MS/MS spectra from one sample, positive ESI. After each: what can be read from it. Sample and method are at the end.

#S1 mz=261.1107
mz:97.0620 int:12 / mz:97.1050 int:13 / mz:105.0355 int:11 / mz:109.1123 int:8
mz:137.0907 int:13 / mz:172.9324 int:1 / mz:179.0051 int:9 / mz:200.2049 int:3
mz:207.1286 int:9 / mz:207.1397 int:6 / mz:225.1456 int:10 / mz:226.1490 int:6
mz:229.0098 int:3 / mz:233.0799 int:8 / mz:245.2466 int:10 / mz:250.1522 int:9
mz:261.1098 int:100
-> Ion formula probably C13H18NaO4+. This ion alone may not settle the call. RT = 4.3 min

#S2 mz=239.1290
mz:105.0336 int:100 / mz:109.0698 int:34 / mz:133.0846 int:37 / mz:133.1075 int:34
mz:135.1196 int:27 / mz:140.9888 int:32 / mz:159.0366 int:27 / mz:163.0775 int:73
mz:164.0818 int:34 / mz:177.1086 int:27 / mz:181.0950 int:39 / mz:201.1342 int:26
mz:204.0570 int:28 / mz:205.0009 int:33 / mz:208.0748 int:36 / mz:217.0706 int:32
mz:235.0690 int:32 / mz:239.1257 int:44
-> Ion formula probably C13H19O4+. A better scan would help confirm this. Some main peaks are unassigned, so the spectrum may be mixed. RT = 3.8 min

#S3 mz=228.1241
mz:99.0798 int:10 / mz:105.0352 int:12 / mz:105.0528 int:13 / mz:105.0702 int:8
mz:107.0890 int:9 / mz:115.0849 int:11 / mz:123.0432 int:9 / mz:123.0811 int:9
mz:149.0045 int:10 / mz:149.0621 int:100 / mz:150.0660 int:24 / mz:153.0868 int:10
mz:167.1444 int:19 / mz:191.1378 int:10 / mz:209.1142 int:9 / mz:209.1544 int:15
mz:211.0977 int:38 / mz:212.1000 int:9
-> Ion formula probably C11H18NO4+. A better scan would help confirm this. Some main peaks are unassigned, so the spectrum may be mixed. RT = 3.9 min

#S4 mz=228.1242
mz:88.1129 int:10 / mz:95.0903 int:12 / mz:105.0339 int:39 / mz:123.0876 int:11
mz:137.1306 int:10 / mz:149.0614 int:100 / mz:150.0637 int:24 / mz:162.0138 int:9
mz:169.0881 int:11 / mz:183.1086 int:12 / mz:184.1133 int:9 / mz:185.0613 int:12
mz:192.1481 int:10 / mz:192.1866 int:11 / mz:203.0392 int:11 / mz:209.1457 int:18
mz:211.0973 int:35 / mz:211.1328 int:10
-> Ion formula probably C11H18NO4+. A better scan would help confirm this. Some main peaks are unassigned, so the spectrum may be mixed. RT = 3.9 min

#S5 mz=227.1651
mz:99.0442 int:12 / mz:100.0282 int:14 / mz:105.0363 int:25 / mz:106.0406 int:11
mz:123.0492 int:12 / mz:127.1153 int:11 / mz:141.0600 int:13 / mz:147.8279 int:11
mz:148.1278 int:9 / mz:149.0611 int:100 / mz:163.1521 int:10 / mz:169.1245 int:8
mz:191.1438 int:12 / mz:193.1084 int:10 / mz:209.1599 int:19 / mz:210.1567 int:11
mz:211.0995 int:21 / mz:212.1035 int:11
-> Ion formula probably C13H23O3+. A better scan would help confirm this. Some main peaks are unassigned, so the spectrum may be mixed. RT = 4.2 min

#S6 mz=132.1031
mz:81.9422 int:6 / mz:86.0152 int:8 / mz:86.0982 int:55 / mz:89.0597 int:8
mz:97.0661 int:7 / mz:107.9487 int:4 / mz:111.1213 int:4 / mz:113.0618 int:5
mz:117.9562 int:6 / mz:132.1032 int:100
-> Mass differences fit H2O + NH3 to 97.0661, CH2O2 to 86.0982. Low-mass fragments fit 89.0597 C4H9O2+. RT = 4.0 min

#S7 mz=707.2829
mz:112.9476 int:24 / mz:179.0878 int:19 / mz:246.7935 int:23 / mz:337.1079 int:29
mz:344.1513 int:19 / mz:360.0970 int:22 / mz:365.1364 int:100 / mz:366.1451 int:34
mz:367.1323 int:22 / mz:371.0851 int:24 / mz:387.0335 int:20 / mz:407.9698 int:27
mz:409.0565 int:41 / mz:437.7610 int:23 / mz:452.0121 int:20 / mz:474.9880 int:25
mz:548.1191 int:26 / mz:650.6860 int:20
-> Ion formula probably C40H44NaO10+. This ion alone may not settle the call. RT = 4.0 min

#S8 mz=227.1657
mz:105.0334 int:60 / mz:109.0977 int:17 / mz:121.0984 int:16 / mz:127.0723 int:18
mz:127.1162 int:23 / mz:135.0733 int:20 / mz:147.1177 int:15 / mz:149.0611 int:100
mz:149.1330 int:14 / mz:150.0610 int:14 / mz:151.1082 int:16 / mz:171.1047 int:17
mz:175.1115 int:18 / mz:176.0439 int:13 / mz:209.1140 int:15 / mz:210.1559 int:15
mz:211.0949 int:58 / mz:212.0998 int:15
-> Ion formula probably C13H23O3+. A better scan would help confirm this. Some main peaks are unassigned, so the spectrum may be mixed. RT = 4.1 min

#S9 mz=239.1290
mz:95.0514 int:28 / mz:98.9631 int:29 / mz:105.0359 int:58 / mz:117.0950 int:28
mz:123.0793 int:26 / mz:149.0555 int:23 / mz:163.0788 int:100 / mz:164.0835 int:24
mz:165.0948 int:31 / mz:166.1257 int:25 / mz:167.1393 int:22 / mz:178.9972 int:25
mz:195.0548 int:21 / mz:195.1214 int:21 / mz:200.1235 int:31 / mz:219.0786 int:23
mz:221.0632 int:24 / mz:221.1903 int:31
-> Ion formula probably C13H19O4+. A better scan would help confirm this. Some main peaks are unassigned, so the spectrum may be mixed. RT = 3.7 min

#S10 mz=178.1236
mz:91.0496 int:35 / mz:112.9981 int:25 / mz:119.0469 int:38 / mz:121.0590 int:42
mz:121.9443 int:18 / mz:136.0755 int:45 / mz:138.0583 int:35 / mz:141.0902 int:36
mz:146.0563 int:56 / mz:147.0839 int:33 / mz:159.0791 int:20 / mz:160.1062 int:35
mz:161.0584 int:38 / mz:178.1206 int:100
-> Ion formula probably C11H16NO+. A better scan would help confirm this. Some main peaks are unassigned, so the spectrum may be mixed. RT = 4.3 min

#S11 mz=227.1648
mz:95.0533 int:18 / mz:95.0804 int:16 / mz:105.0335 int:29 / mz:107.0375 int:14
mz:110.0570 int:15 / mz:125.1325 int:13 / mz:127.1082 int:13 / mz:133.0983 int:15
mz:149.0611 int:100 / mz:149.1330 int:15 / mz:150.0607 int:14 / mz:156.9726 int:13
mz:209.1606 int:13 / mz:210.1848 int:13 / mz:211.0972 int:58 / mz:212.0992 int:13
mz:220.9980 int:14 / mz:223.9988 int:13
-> Ion formula probably C13H23O3+. Some main peaks are unassigned, so the spectrum may be mixed. RT = 4.0 min

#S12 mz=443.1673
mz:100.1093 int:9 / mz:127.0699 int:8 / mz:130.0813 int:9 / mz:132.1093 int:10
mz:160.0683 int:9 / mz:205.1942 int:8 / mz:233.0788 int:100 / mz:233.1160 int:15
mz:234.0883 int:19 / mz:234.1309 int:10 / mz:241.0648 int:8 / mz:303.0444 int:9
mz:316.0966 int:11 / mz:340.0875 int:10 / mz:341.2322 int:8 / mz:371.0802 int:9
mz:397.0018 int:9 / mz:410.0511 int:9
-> Ion formula probably C22H28NaO8+. Confidence 0.78. RT = 3.9 min.
Assigned peaks: m/z 205.1942 C15H25+; m/z 233.1160 C14H17O3+; m/z 234.0883 C13H14O4+•; m/z 303.0444 C13H12NaO7+

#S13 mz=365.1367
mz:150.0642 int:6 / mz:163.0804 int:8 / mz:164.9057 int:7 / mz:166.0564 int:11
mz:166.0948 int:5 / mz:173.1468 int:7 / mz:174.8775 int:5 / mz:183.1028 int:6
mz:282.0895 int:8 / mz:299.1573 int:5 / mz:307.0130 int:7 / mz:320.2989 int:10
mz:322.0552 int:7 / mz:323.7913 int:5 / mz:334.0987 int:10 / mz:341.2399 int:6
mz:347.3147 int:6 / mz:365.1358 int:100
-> Ion formula probably C20H22NaO5+. A better scan would help confirm this. RT = 3.6 min

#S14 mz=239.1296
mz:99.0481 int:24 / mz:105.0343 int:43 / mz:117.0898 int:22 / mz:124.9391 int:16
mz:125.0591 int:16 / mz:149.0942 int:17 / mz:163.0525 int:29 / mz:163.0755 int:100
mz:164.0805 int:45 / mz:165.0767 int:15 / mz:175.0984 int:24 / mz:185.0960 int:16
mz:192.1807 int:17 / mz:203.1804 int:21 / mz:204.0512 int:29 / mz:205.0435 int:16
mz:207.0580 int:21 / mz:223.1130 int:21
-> Ion formula probably C13H19O4+. A better scan would help confirm this. Some main peaks are unassigned, so the spectrum may be mixed. RT = 3.8 min

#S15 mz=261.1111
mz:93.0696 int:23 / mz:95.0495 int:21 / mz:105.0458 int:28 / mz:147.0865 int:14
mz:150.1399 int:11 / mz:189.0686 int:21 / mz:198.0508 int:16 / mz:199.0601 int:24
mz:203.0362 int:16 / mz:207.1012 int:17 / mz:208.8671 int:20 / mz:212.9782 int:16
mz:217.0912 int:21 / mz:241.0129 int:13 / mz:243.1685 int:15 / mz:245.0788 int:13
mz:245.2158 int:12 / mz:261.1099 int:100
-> Low-mass fragments fit 95.0495 C6H7O+, 93.0696 C7H9+. RT = 4.3 min

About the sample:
Source: Homo sapiens
MS platform: maXis
Study design: Surface skin metabolomics of surfers sampled at different body sites, plus a surfboard sample. Volunteers were each swabbed at nine body sites. The design allows comparison of body sites.
Preparation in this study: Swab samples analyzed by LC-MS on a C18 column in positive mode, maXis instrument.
Sample: method: C18 column, positive mode, maXis; material: skin swab, foot
Project: Surferbiome London
Repository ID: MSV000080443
